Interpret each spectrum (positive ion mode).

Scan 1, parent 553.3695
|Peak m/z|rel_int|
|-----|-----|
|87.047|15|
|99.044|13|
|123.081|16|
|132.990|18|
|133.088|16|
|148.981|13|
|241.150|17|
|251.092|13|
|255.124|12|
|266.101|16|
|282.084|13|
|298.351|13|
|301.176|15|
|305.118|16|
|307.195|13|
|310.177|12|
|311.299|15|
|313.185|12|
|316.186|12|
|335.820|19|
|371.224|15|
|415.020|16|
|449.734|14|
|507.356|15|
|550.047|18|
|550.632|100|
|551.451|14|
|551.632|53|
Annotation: Fragments with one fitting formula: 123.081 C8H11O+. RT = 13.1 min

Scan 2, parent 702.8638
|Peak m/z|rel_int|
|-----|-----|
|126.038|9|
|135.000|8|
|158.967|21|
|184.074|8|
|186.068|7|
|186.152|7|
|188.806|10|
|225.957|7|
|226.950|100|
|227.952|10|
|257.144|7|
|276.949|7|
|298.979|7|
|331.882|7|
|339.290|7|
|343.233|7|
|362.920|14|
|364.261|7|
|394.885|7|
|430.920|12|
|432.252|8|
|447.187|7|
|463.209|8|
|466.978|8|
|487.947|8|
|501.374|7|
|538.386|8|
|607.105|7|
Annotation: Likely salt cluster ion: C10H6O16F6Na9+. A better scan would help confirm this. Confidence 0.89. RT = 13.2 min

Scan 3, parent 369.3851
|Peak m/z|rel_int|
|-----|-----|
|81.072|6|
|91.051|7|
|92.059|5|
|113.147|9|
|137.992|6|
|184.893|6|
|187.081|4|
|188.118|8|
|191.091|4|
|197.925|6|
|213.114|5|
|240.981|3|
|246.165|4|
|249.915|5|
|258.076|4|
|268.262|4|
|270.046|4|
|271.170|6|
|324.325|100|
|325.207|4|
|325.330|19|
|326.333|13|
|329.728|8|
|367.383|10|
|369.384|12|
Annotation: Tentative composition C23H49N2O+. A better scan would help confirm this. Confidence 0.87. RT = 13.3 min.
Chance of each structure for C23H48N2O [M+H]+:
- Stearamidopropyl dimethylamine, CCCCCCCCCCCCCCCCCC(=O)NCCCN(C)C: 27%
- N-[3-(dimethylamino)propyl]-16-methylheptadecanamide, CC(C)CCCCCCCCCCCCCCC(=O)NCCCN(C)C: 20%
- N-[1-(dimethylamino)propan-2-yl]octadecanamide, CCCCCCCCCCCCCCCCCC(=O)NC(C)CN(C)C: 6%
- something else: 47%
Annotated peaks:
- 369.384 precursor
- 324.325 C21H42NO+ (loss of C2H7N)
- 268.262 C17H34NO+ (loss of C6H15N)

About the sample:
Organism or sample type: Mus musculus
Instrument: maXis
Run details: extract: ethanol-water (9:1); health: healthy; sex: female; genotype: germ free; method: extraction ethanol-water (9:1); C18 positive ESI
Project: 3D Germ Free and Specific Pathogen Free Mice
